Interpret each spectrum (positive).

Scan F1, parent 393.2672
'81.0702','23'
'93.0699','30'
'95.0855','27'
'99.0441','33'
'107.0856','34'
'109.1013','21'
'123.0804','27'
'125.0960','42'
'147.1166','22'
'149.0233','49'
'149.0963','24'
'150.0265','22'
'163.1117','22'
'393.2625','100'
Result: Tentative formulas, best first: C20H41O5S+ (score 0.88, explains 95%). If right, neutral C20H40O5S, [M+H]+. Assuming C20H41O5S+: assigned ions: 163.1117 C11H15O+, 149.0963 C10H13O+, 147.1166 C11H15+, 109.1013 C8H13+, 107.0856 C8H11+, 99.0441 C5H7O2+, 95.0855 C7H11+, 93.0699 C7H9+, 81.0702 C6H9+. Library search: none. RT = 4.3 min

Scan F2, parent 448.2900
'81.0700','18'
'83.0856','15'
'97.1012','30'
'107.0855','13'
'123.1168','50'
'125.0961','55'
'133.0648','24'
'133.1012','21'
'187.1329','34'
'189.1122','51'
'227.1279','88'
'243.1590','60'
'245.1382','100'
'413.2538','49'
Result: Ion formula probably C22H42NO8+. RT = 4.3 min.
Assigned peaks: 81.0700: C6H9+; 83.0856: C6H11+; 97.1012: C7H13+; 107.0855: C8H11+; 123.1168: C9H15+; 133.0648: C9H9O+; 187.1329: C10H19O3+; 189.1122: C9H17O4+; 227.1279: C12H19O4+; 243.1590: C13H23O4+; 245.1382: C12H21O5+; 413.2538: C22H37O7+ (H2O + NH3 lost)

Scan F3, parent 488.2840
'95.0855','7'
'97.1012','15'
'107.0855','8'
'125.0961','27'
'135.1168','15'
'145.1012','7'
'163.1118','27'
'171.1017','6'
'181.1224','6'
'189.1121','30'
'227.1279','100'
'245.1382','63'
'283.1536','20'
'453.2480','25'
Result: Ion formula probably C24H42NO9+. This ion alone may not settle the call. (p = 0.72). RT = 4.3 min.
Assigned peaks: 95.0855: C7H11+; 97.1012: C7H13+; 107.0855: C8H11+; 145.1012: C11H13+; 163.1118: C11H15O+; 171.1017: C9H15O3+; 181.1224: C11H17O2+; 189.1121: C9H17O4+; 227.1279: C12H19O4+; 245.1382: C12H21O5+; 283.1536: C15H23O5+; 453.2480: C24H37O8+ (H2O + NH3 lost)

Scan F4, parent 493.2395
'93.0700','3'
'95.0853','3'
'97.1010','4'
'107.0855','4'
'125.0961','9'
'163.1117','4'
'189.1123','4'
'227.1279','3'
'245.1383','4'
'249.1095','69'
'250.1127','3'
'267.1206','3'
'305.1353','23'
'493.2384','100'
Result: Ion C24H38NaO9+, likely [M+Na]+ of C24H38O9; structure open. (p = 0.85). RT = 4.4 min.
Assigned peaks: 95.0853: C7H11+; 97.1010: C7H13+; 107.0855: C8H11+; 163.1117: C11H15O+; 189.1123: C9H17O4+; 227.1279: C12H19O4+; 245.1383: C12H21O5+; 249.1095: C12H18NaO4+; 267.1206: C12H20NaO5+; 305.1353: C15H22NaO5+ (C9H16O4 lost); 493.2384: C24H38NaO9+ precursor

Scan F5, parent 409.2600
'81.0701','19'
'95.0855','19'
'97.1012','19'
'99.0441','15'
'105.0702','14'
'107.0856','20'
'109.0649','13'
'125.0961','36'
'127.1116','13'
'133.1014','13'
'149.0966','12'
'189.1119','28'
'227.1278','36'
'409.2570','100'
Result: Tentative formulas, best first: C23H37O6+ (score 0.60, explains 100%). If right, neutral C23H36O6, [M+H]+. Assuming C23H37O6+: peaks explained: 227.1278 C12H19O4+, 189.1119 C9H17O4+, 149.0966 C10H13O+, 127.1116 C8H15O+, 109.0649 C7H9O+, 107.0856 C8H11+, 105.0702 C8H9+, 99.0441 C5H7O2+, 97.1012 C7H13+, 95.0855 C7H11+, 81.0701 C6H9+. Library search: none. RT = 4.4 min

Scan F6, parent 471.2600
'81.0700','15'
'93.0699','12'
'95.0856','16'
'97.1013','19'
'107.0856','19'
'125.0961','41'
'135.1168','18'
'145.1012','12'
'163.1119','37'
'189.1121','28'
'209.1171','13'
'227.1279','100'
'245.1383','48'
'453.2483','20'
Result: Ion C24H39O9+, likely [M+H]+ of C24H38O9; structure open. (p = 0.83). RT = 4.4 min.
Assigned peaks: 81.0700: C6H9+; 93.0699: C7H9+; 95.0856: C7H11+; 97.1013: C7H13+; 107.0856: C8H11+; 145.1012: C11H13+; 163.1119: C11H15O+; 189.1121: C9H17O4+; 209.1171: C12H17O3+; 227.1279: C12H19O4+; 245.1383: C12H21O5+; 453.2483: C24H37O8+ (H2O lost)

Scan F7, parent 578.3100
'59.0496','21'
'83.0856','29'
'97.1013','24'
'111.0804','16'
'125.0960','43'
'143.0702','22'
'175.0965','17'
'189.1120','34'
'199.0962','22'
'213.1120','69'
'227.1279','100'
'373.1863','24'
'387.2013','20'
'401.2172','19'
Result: Small ions: 97.1013 C7H13+, 83.0856 C6H11+, 59.0496 C3H7O+. Tentative formulas, best first: C27H49NO10P+ (score 0.17, explains 100%). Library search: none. RT = 4.4 min

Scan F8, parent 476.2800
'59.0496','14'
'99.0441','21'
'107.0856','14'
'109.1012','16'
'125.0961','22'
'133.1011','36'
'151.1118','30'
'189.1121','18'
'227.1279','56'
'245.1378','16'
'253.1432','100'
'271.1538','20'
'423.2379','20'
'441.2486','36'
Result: Small ions: 109.1012 C8H13+, 107.0856 C8H11+, 59.0496 C3H7O+. No formula scored well. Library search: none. RT = 4.4 min

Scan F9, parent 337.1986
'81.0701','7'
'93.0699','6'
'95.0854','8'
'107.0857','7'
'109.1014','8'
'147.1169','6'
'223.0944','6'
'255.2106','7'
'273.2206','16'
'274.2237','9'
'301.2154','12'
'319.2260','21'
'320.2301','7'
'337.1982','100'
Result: Small ions: 147.1169 C11H15+, 109.1014 C8H13+, 107.0857 C8H11+, 95.0854 C7H11+, 93.0699 C7H9+, 81.0701 C6H9+. No formula scored well. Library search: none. RT = 4.4 min

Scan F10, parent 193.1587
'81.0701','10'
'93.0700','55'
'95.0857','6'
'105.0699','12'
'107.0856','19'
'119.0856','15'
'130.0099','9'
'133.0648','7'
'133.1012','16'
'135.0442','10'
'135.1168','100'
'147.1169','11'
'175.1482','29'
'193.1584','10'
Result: Ion C13H21O+, likely [M+H]+ of C13H20O; structure open. (p = 0.77). RT = 4.4 min.
Assigned peaks: 81.0701: C6H9+ (C7H12O lost); 93.0700: C7H9+ (C6H12O lost); 95.0857: C7H11+ (C6H10O lost); 105.0699: C8H9+ (C5H12O lost); 107.0856: C8H11+ (C5H10O lost); 119.0856: C9H11+ (C4H10O lost); 147.1169: C11H15+ (C2H6O lost); 175.1482: C13H19+ (H2O lost); 193.1584: C13H21O+ precursor
Chance of each structure for C13H20O [M+H]+: Ionone, CC(=O)C=CC1C(C)=CCCC1(C)C 0.09; 1-(3-methyl-6-prop-1-en-2-ylcyclohex-2-en-1-yl)propan-2-one, C=C(C)C1CCC(C)=CC1CC(C)=O 0.05; pseudoionone, CC(=O)C=CC=C(C)CCC=C(C)C 0.04; not listed 0.82

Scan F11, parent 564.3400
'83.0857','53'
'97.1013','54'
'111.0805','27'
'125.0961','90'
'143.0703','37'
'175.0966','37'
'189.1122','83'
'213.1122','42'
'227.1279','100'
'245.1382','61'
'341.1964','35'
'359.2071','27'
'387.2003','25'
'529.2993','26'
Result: Ion formula probably C27H50NO11+. RT = 4.4 min.
Assigned peaks: 83.0857: C6H11+; 97.1013: C7H13+; 111.0805: C7H11O+; 143.0703: C7H11O3+; 175.0966: C8H15O4+; 189.1122: C9H17O4+; 213.1122: C11H17O4+; 227.1279: C12H19O4+; 245.1382: C12H21O5+; 341.1964: C18H29O6+; 359.2071: C18H31O7+; 387.2003: C19H31O8+ (C8H19NO3 lost); 529.2993: C27H45O10+ (H2O + NH3 lost)

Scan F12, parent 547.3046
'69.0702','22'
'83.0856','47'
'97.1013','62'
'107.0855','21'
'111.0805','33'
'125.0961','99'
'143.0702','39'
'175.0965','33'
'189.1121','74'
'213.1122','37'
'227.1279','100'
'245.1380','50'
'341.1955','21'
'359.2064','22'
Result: Tentative formulas, best first: C34H43O6+ (score 0.56, explains 92%); C26H47N2O8S+ (score 0.17, explains 100%). Assuming C34H43O6+: peaks explained: 341.1955 C18H29O6+, 245.1380 C12H21O5+, 227.1279 C12H19O4+, 213.1122 C11H17O4+, 189.1121 C9H17O4+, 175.0965 C8H15O4+, 143.0702 C7H11O3+, 111.0805 C7H11O+, 107.0855 C8H11+, 97.1013 C7H13+, 83.0856 C6H11+, 69.0702 C5H9+. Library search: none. RT = 4.4 min

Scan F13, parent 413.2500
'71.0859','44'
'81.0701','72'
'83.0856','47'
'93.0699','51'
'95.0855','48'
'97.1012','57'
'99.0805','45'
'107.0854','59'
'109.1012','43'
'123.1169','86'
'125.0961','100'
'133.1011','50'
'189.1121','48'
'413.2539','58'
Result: Ion formula probably C20H38NaO7+. This ion alone may not settle the call. (p = 0.71). RT = 4.4 min.
Assigned peaks: 71.0859: C5H11+; 81.0701: C6H9+; 83.0856: C6H11+; 93.0699: C7H9+; 95.0855: C7H11+; 97.1012: C7H13+; 99.0805: C6H11O+; 107.0854: C8H11+; 109.1012: C8H13+; 123.1169: C9H15+; 189.1121: C9H17O4+; 413.2539: C20H38NaO7+ precursor

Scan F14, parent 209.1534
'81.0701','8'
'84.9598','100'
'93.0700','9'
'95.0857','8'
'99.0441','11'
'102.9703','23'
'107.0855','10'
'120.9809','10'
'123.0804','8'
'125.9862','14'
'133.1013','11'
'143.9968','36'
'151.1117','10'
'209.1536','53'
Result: Ion C13H21O2+, likely [M+H]+ of C13H20O2; structure open. Some main peaks are unassigned, so the spectrum may be mixed. RT = 4.4 min

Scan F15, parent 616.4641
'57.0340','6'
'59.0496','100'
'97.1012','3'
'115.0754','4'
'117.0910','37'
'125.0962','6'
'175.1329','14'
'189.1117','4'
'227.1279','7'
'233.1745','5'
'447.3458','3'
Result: [M+NH4]+ of C30H62O11, probably PPG (10), CC(O)COC(C)COC(C)COC(C)COC(C)COC(C)COC(C)COC(C)COC(C)COC(C)CO. Likely class: Organooxygen compounds. (p = 0.80). RT = 4.5 min.
Assigned peaks: 57.0340: C3H5O+; 59.0496: C3H7O+; 115.0754: C6H11O2+; 117.0910: C6H13O2+; 175.1329: C9H19O3+; 227.1279: C12H19O4+; 233.1745: C12H25O4+
Chance of each structure for C30H62O11 [M+NH4]+: PPG (10), CC(O)COC(C)COC(C)COC(C)COC(C)COC(C)COC(C)COC(C)COC(C)COC(C)CO 0.80; CC(O)COC(C)COC(C)COC(C)COC(C)COCC(C)OCC(C)OCC(C)OCC(C)OCC(C)O 0.06; not listed 0.14

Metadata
Source: Homo sapiens
Mass spectrometer: Q Exactive
Extract: ethanol-water (9:1)
Material: anal region
Method: C18 positive ESI, Q Exactive
Clinical group: healthy
Title: Amerindians UrbanizationGradient
